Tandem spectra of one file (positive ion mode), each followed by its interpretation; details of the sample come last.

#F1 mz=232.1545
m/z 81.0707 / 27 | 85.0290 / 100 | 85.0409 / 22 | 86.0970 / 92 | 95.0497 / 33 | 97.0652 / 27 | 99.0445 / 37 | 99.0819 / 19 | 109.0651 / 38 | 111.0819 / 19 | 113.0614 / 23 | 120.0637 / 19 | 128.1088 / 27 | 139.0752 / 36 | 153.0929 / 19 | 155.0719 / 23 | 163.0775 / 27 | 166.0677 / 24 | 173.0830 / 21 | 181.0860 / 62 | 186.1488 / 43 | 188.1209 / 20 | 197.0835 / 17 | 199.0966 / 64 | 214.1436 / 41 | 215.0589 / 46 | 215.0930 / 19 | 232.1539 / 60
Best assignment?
The ion is C11H22NO4+. Retention 0.8 min.

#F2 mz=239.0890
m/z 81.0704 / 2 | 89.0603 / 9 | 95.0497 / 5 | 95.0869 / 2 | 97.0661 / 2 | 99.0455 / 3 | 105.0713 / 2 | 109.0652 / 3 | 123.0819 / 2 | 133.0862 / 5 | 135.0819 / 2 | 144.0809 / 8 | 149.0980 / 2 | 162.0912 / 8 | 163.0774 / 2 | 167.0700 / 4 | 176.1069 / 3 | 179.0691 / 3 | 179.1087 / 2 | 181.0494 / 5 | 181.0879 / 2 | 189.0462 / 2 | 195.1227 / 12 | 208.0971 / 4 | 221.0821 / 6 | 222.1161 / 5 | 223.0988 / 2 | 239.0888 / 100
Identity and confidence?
Precursor loses C2H4O2 to 179.0691. Small ions: 144.0809 C10H10N+, 133.0862 C6H13O3+, 109.0652 C7H9O+, 95.0497 C6H7O+, 89.0603 C4H9O2+, 81.0704 C6H9+. Possible markers: 133.0862 (polyethylene glycol unit), 89.0603 (polyethylene glycol unit). Retention 0.8 min.

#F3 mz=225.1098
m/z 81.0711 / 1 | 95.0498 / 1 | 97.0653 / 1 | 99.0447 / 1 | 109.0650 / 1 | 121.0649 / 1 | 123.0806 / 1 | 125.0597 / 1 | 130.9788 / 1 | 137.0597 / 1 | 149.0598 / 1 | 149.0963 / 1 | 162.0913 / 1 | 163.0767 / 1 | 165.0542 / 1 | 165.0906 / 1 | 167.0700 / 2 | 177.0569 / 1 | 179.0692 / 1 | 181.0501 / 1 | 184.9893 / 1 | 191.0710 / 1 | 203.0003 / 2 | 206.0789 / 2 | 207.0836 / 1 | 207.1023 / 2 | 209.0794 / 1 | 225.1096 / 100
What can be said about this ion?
Ion formula probably C10H18NaO4+. A better scan would help confirm this. Retention 0.8 min.

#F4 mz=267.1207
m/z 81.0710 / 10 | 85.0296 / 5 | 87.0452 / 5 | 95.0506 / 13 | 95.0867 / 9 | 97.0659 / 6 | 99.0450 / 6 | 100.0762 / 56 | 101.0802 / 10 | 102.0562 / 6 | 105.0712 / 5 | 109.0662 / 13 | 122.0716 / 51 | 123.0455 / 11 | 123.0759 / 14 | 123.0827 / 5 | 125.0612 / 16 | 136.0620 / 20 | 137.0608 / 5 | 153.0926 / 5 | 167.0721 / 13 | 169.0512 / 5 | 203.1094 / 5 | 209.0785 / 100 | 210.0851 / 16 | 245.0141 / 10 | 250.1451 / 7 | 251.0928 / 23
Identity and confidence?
Small ions: 136.0620 C5H6N5+, 122.0716 C6H8N3+, 100.0762 C5H10NO+. Possible markers: 136.0620 (protonated adenine). Retention 0.8 min.

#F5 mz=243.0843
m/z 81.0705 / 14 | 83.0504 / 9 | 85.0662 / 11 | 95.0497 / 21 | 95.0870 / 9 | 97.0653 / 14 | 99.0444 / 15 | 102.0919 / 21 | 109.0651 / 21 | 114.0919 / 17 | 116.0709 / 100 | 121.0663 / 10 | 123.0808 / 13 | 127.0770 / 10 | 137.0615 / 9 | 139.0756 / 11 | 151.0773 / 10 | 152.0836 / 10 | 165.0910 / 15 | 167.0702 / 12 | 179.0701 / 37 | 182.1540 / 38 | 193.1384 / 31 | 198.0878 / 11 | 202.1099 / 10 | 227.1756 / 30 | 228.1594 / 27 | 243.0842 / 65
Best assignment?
Small ions: 99.0444 C5H7O2+, 97.0653 C6H9O+, 81.0705 C6H9+. Retention 0.9 min.

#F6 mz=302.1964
m/z 81.0705 / 5 C6H9+ | 84.0814 / 3 | 102.0918 / 100 C5H12NO+ | 103.0950 / 6 | 123.1170 / 27 C9H15+ (loss of C6H13NO5) | 128.1072 / 4 | 302.1960 / 69 C15H28NO5+ (precursor)
Which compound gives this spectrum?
[M+H]+ of C15H27NO5; best candidate, uncertain: CC1(C)CC(OC(=O)CCC(=O)O)CC(C)(C)N1CCO. (p = 0.66). Retention 0.9 min.
Ranked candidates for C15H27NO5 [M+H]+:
0.66 CC1(C)CC(OC(=O)CCC(=O)O)CC(C)(C)N1CCO
0.05 CC1(C)CC(O)CC(C)(C)N1CCOC(=O)CCC(=O)O
0.04 CCON1C(C)(C)CC(OC(=O)CCC(=O)O)CC1(C)C
0.03 CC(O)N1C(C)(C)CC(OC(=O)CCC(=O)O)CC1(C)C
0.22 not listed

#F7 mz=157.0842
m/z 81.0705 / 4 | 87.0446 / 5 C4H7O2+ (loss of C2H7NaO) | 90.9482 / 4 | 93.0704 / 5 | 95.0497 / 4 | 95.0860 / 4 | 97.0081 / 4 | 97.0289 / 7 | 97.0653 / 100 C6H9O+ (loss of H5NaO2) | 98.0685 / 7 | 99.0445 / 9 | 106.9923 / 6 | 107.9508 / 3 | 110.0718 / 6 | 111.0445 / 5 | 111.0808 / 20 | 113.0600 / 10 | 125.0028 / 12 | 125.9611 / 4 | 128.9509 / 17 | 135.9455 / 10 | 139.0392 / 3 | 139.0754 / 20 | 141.0547 / 5 | 141.0910 / 6 | 146.9614 / 11 | 153.9559 / 7 | 157.0841 / 42 C6H14NaO3+ (precursor)
What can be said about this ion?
Ion formula probably C6H14NaO3+. The call may need more than this one scan. (p = 0.67). Retention 0.9 min.

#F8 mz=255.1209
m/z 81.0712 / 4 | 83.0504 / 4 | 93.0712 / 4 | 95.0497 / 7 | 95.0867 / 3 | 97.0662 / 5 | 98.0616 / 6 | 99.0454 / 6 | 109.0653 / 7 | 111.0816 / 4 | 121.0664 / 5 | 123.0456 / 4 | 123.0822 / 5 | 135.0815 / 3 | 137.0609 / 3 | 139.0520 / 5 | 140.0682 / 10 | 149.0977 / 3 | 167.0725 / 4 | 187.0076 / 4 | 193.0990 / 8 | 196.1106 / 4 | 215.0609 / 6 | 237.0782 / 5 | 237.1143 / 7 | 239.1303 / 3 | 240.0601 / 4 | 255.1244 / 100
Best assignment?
No annotation. Retention 0.9 min.

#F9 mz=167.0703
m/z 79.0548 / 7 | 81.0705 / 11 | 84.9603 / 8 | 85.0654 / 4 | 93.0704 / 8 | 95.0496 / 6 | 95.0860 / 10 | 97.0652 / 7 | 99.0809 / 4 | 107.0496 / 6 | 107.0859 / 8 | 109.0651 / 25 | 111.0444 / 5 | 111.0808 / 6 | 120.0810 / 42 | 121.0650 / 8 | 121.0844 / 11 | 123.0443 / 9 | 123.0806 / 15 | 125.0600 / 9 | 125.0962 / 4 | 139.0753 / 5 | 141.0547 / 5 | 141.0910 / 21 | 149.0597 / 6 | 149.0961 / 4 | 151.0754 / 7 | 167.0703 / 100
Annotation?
Precursor loses C2H2O to 125.0600, CH2O2 to 121.0650, C2H2O3 to 93.0704, C3H2O3 to 81.0705. Small ions: 141.0547 C7H9O3+, 125.0600 C7H9O2+, 123.0443 C7H7O2+, 121.0650 C8H9O+, 111.0808 C7H11O+, 111.0444 C6H7O2+, 109.0651 C7H9O+, 107.0859 C8H11+, 107.0496 C7H7O+, 97.0652 C6H9O+, 95.0860 C7H11+, 95.0496 C6H7O+, 93.0704 C7H9+, 85.0654 C5H9O+, 81.0705 C6H9+, 79.0548 C6H7+. Retention 0.9 min.

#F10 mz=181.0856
m/z 93.0704 / 34 C7H9+ (loss of C3H4O3) | 95.0496 / 76 C6H7O+ (loss of C4H6O2) | 95.0861 / 14 C7H11+ (loss of C3H2O3) | 97.0652 / 19 C6H9O+ (loss of C4H4O2) | 99.0445 / 98 C5H7O2+ (loss of C5H6O) | 107.0859 / 19 C8H11+ (loss of C2H2O3) | 109.0652 / 29 C7H9O+ (loss of C3H4O2) | 111.0445 / 18 C6H7O2+ (loss of C4H6O) | 111.0808 / 13 C7H11O+ (loss of C3H2O2) | 113.9640 / 100 | 120.0620 / 14 | 121.0650 / 36 C8H9O+ (loss of C2H4O2) | 123.0442 / 56 C7H7O2+ (loss of C3H6O) | 123.0807 / 27 | 125.0600 / 17 C7H9O2+ (loss of C3H4O) | 131.9744 / 47 | 135.0805 / 78 C9H11O+ (loss of CH2O2) | 136.0770 / 22 | 137.0599 / 20 C8H9O2+ (loss of C2H4O) | 137.0961 / 12 C9H13O+ (loss of CO2) | 139.0754 / 33 C8H11O2+ (loss of C2H2O) | 141.9586 / 21 | 159.9691 / 28 | 163.0752 / 76 C10H11O2+ (loss of H2O) | 165.0546 / 11 C9H9O3+ (loss of CH4) | 165.0910 / 22 | 166.0675 / 15 | 181.0872 / 87 C10H13O3+ (precursor)
What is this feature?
The ion is C10H13O3+. A better scan would help confirm this. (p = 0.97). Retention 0.9 min.

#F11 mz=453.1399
m/z 85.0291 / 3 | 123.0443 / 50 C7H7O2+ | 124.0477 / 5 | 139.0391 / 100 C7H7O3+ | 140.0425 / 9 | 147.0442 / 14 C9H7O2+ | 151.0394 / 4 C8H7O3+ | 165.0547 / 20 C9H9O3+ | 207.0651 / 7 C11H11O4+ | 249.1577 / 4 | 291.0863 / 30 C15H15O6+ (loss of C6H10O5) | 292.0894 / 5
What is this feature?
Tentatively Catechin 7-O-glucopyranoside, OCC1OC(Oc2cc(O)c3c(c2)OC(c2ccc(O)c(O)c2)C(O)C3)C(O)C(O)C1O or a related isomer (C21H24O11, [M+H]+). (p = 0.50). Retention 0.9 min.
Ranked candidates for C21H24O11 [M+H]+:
0.50 Catechin 7-O-glucopyranoside, OCC1OC(Oc2cc(O)c3c(c2)OC(c2ccc(O)c(O)c2)C(O)C3)C(O)C(O)C1O
0.17 Catechin-5-O-glucoside, OCC1OC(Oc2cc(O)cc3c2CC(O)C(c2ccc(O)c(O)c2)O3)C(O)C(O)C1O
0.07 Catechin 4'-O-glucopyranoside, OCC1OC(Oc2ccc(C3Oc4cc(O)cc(O)c4CC3O)cc2O)C(O)C(O)C1O
0.05 Catechin 3'-glucoside, OCC1OC(Oc2cc(C3Oc4cc(O)cc(O)c4CC3O)ccc2O)C(O)C(O)C1O
0.21 not listed

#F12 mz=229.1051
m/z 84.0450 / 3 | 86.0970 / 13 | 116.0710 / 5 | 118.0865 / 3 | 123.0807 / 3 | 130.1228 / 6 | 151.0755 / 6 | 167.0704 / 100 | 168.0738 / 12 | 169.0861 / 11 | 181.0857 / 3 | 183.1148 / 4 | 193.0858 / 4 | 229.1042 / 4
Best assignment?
Small ions: 86.0970 C5H12N+. Retention 0.9 min.

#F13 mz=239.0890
m/z 89.0603 / 28 C4H9O2+ (loss of C6H7NaO3) | 95.0496 / 6 C6H7O+ (loss of C4H9NaO4) | 99.0447 / 6 C5H7O2+ (loss of C5H9NaO3) | 109.0652 / 5 C7H9O+ (loss of C3H7NaO4) | 111.0456 / 3 | 111.0810 / 4 C7H11O+ (loss of C3H5NaO4) | 121.0649 / 4 C8H9O+ (loss of C2H7NaO4) | 123.0808 / 4 | 133.0860 / 13 C6H13O3+ (loss of C4H3NaO2) | 135.0820 / 4 | 144.0811 / 7 | 151.0395 / 4 C8H7O3+ (loss of C2H9NaO2) | 157.0496 / 8 C7H9O4+ (loss of C3H7NaO) | 162.0912 / 6 | 163.0775 / 4 | 167.0703 / 11 C9H11O3+ (loss of CH5NaO2) | 176.1094 / 4 | 177.0907 / 4 | 179.1090 / 3 | 181.0495 / 4 | 181.0883 / 3 | 195.1232 / 9 | 217.9981 / 8 | 221.0789 / 7 C10H14NaO4+ (loss of H2O) | 221.1205 / 3 | 222.1164 / 4 | 223.0977 / 6 | 239.0889 / 100 C10H16NaO5+ (precursor)
What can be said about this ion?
Ion formula probably C10H16NaO5+. The call may need more than this one scan. (p = 0.68). Retention 0.9 min.

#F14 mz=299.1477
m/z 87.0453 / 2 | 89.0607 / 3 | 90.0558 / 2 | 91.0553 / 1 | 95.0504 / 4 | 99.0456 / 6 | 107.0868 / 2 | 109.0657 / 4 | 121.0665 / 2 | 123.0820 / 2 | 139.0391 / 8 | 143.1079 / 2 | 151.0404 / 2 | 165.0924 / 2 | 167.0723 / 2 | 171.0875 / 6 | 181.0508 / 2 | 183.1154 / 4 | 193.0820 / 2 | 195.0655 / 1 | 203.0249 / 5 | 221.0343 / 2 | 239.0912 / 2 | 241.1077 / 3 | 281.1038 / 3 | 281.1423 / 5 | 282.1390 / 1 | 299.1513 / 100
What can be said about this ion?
Small ions: 171.0875 C6H11N4O2+, 139.0391 C7H7O3+, 90.0558 C3H8NO2+. Retention 0.9 min.

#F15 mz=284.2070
m/z 89.0603 / 61 C4H9O2+ (loss of C8H21NO4) | 133.0861 / 56 C6H13O3+ (loss of C6H17NO3) | 134.0912 / 4 | 151.0969 / 5 C6H15O4+ (loss of C6H15NO2) | 152.0585 / 4 | 171.0876 / 3 | 177.1120 / 9 | 180.0930 / 3 | 195.1228 / 4 | 199.0645 / 5 | 206.0700 / 7 | 217.0778 / 5 | 239.1488 / 100 C10H23O6+ (loss of C2H7N) | 240.1525 / 13 | 245.0695 / 5
Annotation?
Ion formula probably C12H30NO6+. The call may need more than this one scan. (p = 0.68). Retention 0.9 min.

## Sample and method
Sample origin: Homo sapiens
Mass spectrometer: Q Exactive
Study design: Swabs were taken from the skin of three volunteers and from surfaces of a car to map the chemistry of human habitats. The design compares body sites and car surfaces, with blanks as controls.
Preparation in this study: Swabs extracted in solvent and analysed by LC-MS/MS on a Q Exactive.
This injection: material: skin swab; area: right
Title: MS Group 3 through 3
Accession: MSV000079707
